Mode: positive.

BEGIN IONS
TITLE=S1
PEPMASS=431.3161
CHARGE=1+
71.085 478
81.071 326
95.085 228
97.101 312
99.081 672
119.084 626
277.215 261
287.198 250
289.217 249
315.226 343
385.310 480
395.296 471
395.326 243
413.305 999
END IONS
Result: Ion formula probably C27H43O4+.

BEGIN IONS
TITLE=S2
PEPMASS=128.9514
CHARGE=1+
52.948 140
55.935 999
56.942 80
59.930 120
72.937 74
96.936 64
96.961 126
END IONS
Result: Reads as inorganic or metal-containing ion. (p = 0.80).

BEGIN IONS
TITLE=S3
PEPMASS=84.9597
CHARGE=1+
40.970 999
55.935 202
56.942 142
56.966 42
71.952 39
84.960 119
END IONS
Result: Reads as inorganic or metal-containing ion. (p = 0.80).

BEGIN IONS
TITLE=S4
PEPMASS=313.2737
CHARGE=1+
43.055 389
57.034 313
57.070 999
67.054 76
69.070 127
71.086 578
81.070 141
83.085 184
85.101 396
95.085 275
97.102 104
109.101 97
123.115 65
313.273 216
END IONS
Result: Probably MG 16:0, C19H38O4, as [M+H-H2O]+. (p = 0.83).
Assigned peaks: 313.273 C19H37O3+ precursor; 109.101 C8H13+; 97.102 C7H13+; 95.085 C7H11+; 85.101 C6H13+; 83.085 C6H11+; 81.070 C6H9+; 71.086 C5H11+; 69.070 C5H9+; 67.054 C5H7+; 57.070 C4H9+; 57.034 C3H5O+; 43.055 C3H7+

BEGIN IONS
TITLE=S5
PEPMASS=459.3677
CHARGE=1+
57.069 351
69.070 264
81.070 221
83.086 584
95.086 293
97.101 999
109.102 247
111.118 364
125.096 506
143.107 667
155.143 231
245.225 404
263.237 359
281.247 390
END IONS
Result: Ion formula probably C26H51O6+. (p = 0.69).
Assigned peaks: 281.247 C18H33O2+ (loss of C8H18O4); 245.225 C18H29+; 155.143 C10H19O+; 143.107 C8H15O2+; 125.096 C8H13O+; 111.118 C8H15+; 109.102 C8H13+; 97.101 C7H13+; 95.086 C7H11+; 83.086 C6H11+; 81.070 C6H9+; 69.070 C5H9+; 57.069 C4H9+

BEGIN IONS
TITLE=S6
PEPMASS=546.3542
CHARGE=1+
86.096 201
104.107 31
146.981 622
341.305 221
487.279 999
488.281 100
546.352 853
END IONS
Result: Ion C26H54NNaO7P+, likely [M+Na]+ of C26H54NO7P; structure open. Class: Glycerophospholipids. (p = 0.97).
Assigned peaks: 546.352 C26H54NNaO7P+ precursor; 487.279 C23H45NaO7P+ (loss of C3H9N); 341.305 C21H41O3+; 146.981 C2H5NaO4P+; 86.096 C5H12N+

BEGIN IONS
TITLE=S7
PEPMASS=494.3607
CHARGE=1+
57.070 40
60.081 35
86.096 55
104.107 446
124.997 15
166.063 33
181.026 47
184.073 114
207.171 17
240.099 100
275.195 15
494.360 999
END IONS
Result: Tentatively the lipid LPC O-17:1 (C25H52NO6P, [M+H]+). (p = 0.55).
Assigned peaks: 494.360 C25H53NO6P+ precursor; 240.099 C8H19NO5P+; 184.073 C5H15NO4P+; 181.026 C5H10O5P+; 166.063 C5H13NO3P+; 104.107 C5H14NO+; 86.096 C5H12N+; 60.081 C3H10N+; 57.070 C4H9+

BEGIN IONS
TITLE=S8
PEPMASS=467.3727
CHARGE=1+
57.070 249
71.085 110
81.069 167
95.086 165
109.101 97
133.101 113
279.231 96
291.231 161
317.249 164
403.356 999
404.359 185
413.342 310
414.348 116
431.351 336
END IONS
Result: Ion C28H51O5+, likely [M+H]+ of C28H50O5; structure open. (p = 0.80).
Assigned peaks: 431.351 C28H47O3+ (loss of 2 H2O); 413.342 C28H45O2+ (loss of 3 H2O); 403.356 C27H47O2+ (loss of CH2O2 + H2O); 291.231 C19H31O2+ (loss of C9H20O3); 279.231 C18H31O2+ (loss of C10H20O3); 133.101 C10H13+; 109.101 C8H13+; 95.086 C7H11+; 81.069 C6H9+; 71.085 C5H11+; 57.070 C4H9+

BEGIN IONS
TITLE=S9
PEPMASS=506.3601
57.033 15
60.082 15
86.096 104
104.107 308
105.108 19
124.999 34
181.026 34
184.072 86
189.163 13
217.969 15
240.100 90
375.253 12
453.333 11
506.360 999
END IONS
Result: Probably LPC O-18:2, C26H52NO6P, as [M+H]+. (p = 0.89).
Assigned peaks: 506.360 C26H53NO6P+ precursor; 240.100 C8H19NO5P+; 189.163 C14H21+; 184.072 C5H15NO4P+; 181.026 C5H10O5P+; 124.999 C2H6O4P+; 104.107 C5H14NO+; 86.096 C5H12N+; 60.082 C3H10N+; 57.033 C3H5O+

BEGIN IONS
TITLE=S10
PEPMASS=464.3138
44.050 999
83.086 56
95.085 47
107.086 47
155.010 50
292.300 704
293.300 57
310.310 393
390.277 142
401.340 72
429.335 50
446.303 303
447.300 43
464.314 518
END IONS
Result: Probably LPE O-18:2, C23H46NO6P, as [M+H]+. (p = 0.78).
Assigned peaks: 464.314 C23H47NO6P+ precursor; 446.303 C23H45NO5P+ (loss of H2O); 390.277 C20H41NO4P+ (loss of C3H6O2); 310.310 C20H40NO+ (loss of C3H7O5P); 292.300 C20H38N+ (loss of C3H9O6P); 155.010 C3H8O5P+; 107.086 C8H11+; 95.085 C7H11+; 83.086 C6H11+; 44.050 C2H6N+

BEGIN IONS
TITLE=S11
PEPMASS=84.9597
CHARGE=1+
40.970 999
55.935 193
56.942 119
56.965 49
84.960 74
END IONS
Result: Reads as inorganic or metal-containing ion. (p = 0.80).

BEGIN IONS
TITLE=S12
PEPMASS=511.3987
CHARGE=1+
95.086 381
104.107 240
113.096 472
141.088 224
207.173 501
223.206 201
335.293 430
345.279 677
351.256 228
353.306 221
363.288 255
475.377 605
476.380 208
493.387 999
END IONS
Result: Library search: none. Formula: undetermined. Precursor loses H2O to 493.387, 2 H2O to 475.377. Low-mass fragments fit 113.096 C7H13O+, 104.107 C5H14NO+.

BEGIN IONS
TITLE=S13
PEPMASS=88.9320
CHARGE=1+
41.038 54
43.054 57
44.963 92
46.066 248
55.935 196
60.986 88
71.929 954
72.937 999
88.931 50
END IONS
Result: Reads as inorganic or metal-containing ion. (p = 0.80).

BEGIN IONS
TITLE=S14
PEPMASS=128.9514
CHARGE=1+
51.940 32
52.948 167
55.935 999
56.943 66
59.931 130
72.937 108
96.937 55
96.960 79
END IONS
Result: Reads as inorganic or metal-containing ion. (p = 0.80).

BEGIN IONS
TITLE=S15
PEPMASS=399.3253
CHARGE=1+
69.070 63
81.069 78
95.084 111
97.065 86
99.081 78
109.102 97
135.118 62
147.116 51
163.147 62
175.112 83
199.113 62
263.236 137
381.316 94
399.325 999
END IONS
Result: Ion C27H43O2+, likely [M+H]+ of C27H42O2; structure open. (p = 0.86).
Assigned peaks: 399.325 C27H43O2+ precursor; 381.316 C27H41O+ (loss of H2O); 263.236 C18H31O+ (loss of C9H12O); 175.112 C12H15O+; 163.147 C12H19+; 147.116 C11H15+; 109.102 C8H13+; 99.081 C6H11O+; 97.065 C6H9O+; 95.084 C7H11+; 81.069 C6H9+; 69.070 C5H9+
Possible structures (probability): 0.12 Calcitriol, C=C1C(=CC=C2CCCC3(C)C2CCC3C(C)CCCC(C)(C)O)CC(O)CC1O as [M+H-H2O]+; 0.03 3-phenylpropyl (9Z,12Z)-octadeca-9,12-dienoate, CCCCCC=CCC=CCCCCCCCC(=O)OCCCc1ccccc1 as [M+H]+; 0.85 not listed

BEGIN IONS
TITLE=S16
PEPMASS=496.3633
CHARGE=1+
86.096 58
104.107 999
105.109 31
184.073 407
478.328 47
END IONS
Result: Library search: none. Formula: undetermined. Low-mass fragments fit 104.107 C5H14NO+, 86.096 C5H12N+.

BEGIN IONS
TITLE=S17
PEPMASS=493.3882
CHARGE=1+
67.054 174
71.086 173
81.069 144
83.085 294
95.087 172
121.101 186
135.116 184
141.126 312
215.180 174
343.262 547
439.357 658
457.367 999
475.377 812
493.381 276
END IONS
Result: Ion C30H53O5+, likely [M+H]+ of C30H52O5; structure open. (p = 0.79).
Assigned peaks: 475.377 C30H51O4+ (loss of H2O); 457.367 C30H49O3+ (loss of 2 H2O); 439.357 C30H47O2+ (loss of 3 H2O); 215.180 C16H23+; 135.116 C10H15+; 121.101 C9H13+; 83.085 C6H11+; 81.069 C6H9+; 71.086 C5H11+; 67.054 C5H7+

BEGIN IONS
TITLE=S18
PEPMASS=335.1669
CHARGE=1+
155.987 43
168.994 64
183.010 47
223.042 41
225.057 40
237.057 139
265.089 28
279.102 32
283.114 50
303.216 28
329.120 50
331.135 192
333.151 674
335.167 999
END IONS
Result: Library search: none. Candidate ion formulas, none certain: C19H27O3S+ (score 0.11, explains 47%).

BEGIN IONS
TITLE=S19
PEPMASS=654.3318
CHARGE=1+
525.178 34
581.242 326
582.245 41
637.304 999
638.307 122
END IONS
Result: Ion formula probably C33H54NO8P2+. This spectrum alone may not be enough to confirm it. (p = 0.60).
Assigned peaks: 637.304 C33H51O8P2+ (loss of NH3); 581.242 C29H43O8P2+ (loss of C4H11N)
Possible structures for C33H50O8P2 [M+NH4]+ (probability): 0.30 CC(C)(C)c1ccc(OP2(=O)OCC3(CO2)COP(=O)(Oc2ccc(C(C)(C)C)cc2C(C)(C)C)OC3)c(C(C)(C)C)c1; 0.70 not listed

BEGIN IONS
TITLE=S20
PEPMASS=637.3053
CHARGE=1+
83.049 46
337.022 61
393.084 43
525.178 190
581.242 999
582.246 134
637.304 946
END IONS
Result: Ion formula probably C33H51O8P2+. (p = 0.70).
Assigned peaks: 637.304 C33H51O8P2+ precursor; 581.242 C29H43O8P2+ (loss of C4H8); 337.022 C11H15O8P2+; 83.049 C5H7O+
Possible structures for C33H50O8P2 [M+H]+ (probability): 0.48 CC(C)(C)c1ccc(OP2(=O)OCC3(CO2)COP(=O)(Oc2ccc(C(C)(C)C)cc2C(C)(C)C)OC3)c(C(C)(C)C)c1; 0.52 not listed

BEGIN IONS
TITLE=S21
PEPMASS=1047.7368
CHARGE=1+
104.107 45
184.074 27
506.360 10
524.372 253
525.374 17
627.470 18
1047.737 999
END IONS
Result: Composition C52H109N2O14P2+; not identified further.

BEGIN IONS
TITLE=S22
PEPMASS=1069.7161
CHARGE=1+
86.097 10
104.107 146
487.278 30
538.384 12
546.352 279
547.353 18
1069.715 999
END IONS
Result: Composition C52H108N2NaO14P2+; not identified further.

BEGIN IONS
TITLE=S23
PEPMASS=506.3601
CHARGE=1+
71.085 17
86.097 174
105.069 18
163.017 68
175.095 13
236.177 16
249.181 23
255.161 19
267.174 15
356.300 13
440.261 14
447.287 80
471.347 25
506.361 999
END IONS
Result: Ion formula probably C26H53NO6P+. Class: Glycerophospholipids. (p = 0.84).
Assigned peaks: 506.361 C26H53NO6P+ precursor; 447.287 C23H44O6P+ (loss of C3H9N); 267.174 C19H23O+; 255.161 C17H21NO+•; 105.069 C8H9+; 86.097 C5H12N+; 71.085 C5H11+

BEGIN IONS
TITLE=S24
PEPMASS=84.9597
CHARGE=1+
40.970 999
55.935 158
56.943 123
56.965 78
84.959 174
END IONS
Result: Reads as inorganic or metal-containing ion. (p = 0.80).

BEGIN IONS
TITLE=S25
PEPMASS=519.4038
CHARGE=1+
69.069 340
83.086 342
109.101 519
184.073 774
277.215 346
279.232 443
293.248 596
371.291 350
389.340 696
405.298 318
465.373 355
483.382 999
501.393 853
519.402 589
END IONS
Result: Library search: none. Formula: undetermined. Precursor loses H2O to 501.393, 2 H2O to 483.382. Low-mass fragments fit 109.101 C8H13+, 83.086 C6H11+, 69.069 C5H9+.

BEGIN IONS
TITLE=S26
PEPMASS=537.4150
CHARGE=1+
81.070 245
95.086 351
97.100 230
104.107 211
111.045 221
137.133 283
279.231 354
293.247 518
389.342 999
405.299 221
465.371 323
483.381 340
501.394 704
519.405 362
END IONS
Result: Ion C32H57O6+, likely [M+H]+ of C32H56O6; structure open. (p = 0.86).
Assigned peaks: 519.405 C32H55O5+ (loss of H2O); 501.394 C32H53O4+ (loss of 2 H2O); 465.371 C32H49O2+ (loss of H8O4); 405.299 C25H41O4+ (loss of C7H16O2); 389.342 C26H45O2+ (loss of C6H12O4); 293.247 C19H33O2+; 279.231 C18H31O2+; 137.133 C10H17+; 111.045 C6H7O2+; 97.100 C7H13+; 95.086 C7H11+; 81.070 C6H9+

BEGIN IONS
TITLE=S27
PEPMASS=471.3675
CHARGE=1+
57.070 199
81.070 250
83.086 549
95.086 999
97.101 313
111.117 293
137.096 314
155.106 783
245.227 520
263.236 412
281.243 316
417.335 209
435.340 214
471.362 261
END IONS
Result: Ion formula probably C27H51O6+. (p = 0.69).
Assigned peaks: 417.335 C27H45O3+ (loss of 3 H2O); 263.236 C18H31O+; 245.227 C18H29+; 155.106 C9H15O2+; 137.096 C9H13O+; 111.117 C8H15+; 97.101 C7H13+; 95.086 C7H11+; 83.086 C6H11+; 81.070 C6H9+; 57.070 C4H9+

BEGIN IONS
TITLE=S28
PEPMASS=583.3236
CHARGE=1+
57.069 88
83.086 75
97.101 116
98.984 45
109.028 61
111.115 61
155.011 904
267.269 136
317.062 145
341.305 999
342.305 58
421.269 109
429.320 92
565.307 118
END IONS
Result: Probably LPI 18:0, C27H53O12P, as [M+H-H2O]+. (p = 0.77).
Assigned peaks: 429.320 C24H45O6+ (loss of C3H7O5P); 421.269 C21H42O6P+ (loss of C6H10O5); 341.305 C21H41O3+; 317.062 C9H18O10P+; 155.011 C3H8O5P+; 109.028 C6H5O2+; 98.984 H4O4P+; 97.101 C7H13+; 83.086 C6H11+; 57.069 C4H9+

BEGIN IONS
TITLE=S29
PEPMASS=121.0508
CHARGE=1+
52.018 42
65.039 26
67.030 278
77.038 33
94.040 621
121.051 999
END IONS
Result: [M+H]+ of C5H4N4, probably Purine, c1ncc2nc[nH]c2n1. (p = 0.86).
Assigned peaks: 121.051 C5H5N4+ precursor; 94.040 C4H4N3+ (loss of HCN); 67.030 C3H3N2+ (loss of C2H2N2); 52.018 C3H2N+ (loss of C2H3N3)
Possible structures for C5H4N4 [M+H]+ (probability): 0.86 Purine, c1ncc2nc[nH]c2n1; 0.14 not listed

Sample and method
Species: Homo sapiens
Mass spectrometer: 6545 Q-TOF LC/MS
Run details: dose: 05 uL injection
Project: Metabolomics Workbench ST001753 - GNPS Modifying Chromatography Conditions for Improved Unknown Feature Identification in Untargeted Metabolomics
Keywords: GNPS
